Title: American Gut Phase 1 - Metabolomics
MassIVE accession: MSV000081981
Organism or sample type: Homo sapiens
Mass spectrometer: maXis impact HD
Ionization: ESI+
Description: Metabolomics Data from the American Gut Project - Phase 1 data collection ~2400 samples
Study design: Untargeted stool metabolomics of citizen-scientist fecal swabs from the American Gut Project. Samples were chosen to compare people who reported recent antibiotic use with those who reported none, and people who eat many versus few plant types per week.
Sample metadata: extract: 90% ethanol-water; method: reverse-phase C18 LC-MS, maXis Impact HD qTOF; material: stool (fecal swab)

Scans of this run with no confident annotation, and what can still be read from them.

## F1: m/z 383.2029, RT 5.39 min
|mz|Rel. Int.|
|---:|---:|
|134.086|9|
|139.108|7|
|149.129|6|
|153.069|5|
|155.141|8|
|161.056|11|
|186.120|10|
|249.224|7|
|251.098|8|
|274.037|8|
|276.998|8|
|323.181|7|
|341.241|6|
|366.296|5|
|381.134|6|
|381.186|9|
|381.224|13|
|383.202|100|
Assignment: Tentative composition C18H32NaO7+. A better scan would help confirm this.

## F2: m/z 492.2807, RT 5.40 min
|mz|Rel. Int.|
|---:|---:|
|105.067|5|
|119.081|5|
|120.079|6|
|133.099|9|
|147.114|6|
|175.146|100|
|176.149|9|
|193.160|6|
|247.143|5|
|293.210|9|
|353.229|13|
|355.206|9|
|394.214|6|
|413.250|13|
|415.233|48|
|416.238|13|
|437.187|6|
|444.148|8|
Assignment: Composition C23H42NO10+; not identified further. A better scan would help confirm this.

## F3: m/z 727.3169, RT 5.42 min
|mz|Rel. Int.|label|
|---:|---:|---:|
|89.056|7||
|171.115|7|C13H15+|
|225.162|22||
|285.185|9|C19H25O2+|
|286.193|10|C19H26O2+•|
|287.198|7|C17H28NaO2+|
|323.265|8||
|357.145|8||
|547.251|10|C27H40NaO10+|
|607.271|14||
|608.279|10||
|665.318|17||
|666.334|10||
|667.304|24||
|668.305|18|C33H48O14+•|
|703.324|7||
|725.343|47||
|727.313|100|C33H52NaO16+ (precursor)|
Assignment: Tentative composition C33H52NaO16+. A better scan would help confirm this. Estimated probability 0.71.

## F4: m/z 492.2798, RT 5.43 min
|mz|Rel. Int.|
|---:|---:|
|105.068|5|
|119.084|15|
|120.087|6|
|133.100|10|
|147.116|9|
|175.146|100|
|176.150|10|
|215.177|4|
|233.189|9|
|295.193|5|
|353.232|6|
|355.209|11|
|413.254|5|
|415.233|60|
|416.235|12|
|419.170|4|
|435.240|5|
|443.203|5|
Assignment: Composition C23H42NO10+; not identified further. A better scan would help confirm this.

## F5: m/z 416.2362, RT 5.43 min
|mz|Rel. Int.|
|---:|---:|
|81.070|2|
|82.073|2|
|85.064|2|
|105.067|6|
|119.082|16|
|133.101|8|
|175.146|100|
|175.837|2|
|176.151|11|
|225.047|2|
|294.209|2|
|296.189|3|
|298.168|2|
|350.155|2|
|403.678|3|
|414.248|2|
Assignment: Tentative composition C23H34N3O2S+. A better scan would help confirm this.

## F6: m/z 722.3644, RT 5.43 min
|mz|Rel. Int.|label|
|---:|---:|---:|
|157.094|22||
|169.099|22||
|223.150|28||
|225.162|100|C17H21+|
|283.203|36|C20H27O+|
|285.182|66||
|345.205|48|C21H29O4+|
|357.150|25||
|405.225|35|C23H33O6+|
|523.293|27|C31H41NO6+•|
|583.307|20|C30H47O11+|
|643.332|38|C32H51O13+ (CH5NO3 lost)|
|644.344|24||
|645.312|34|C31H49O14+ (C2H7NO2 lost)|
|646.322|35|C31H50O14+•|
|665.318|42||
|720.396|30||
|722.368|49||
Assignment: Tentative composition C33H56NO16+. Another ion of the same compound would help confirm this. Estimated probability 0.60.

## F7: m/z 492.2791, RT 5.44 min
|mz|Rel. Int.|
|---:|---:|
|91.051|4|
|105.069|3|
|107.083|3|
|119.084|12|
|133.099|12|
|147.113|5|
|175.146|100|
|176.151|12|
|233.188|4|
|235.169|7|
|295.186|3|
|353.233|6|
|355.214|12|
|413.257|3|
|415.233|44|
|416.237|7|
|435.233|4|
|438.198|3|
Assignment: Composition C23H42NO10+; not identified further. A better scan would help confirm this. Some main peaks are unassigned, so the spectrum may be mixed.

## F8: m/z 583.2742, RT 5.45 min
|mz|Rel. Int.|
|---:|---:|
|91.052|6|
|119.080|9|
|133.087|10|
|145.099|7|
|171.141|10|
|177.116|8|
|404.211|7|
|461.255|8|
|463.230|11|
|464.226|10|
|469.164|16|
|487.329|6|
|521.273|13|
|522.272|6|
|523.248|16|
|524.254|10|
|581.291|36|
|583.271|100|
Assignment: Tentative composition C27H44NaO12+. A better scan would help confirm this.
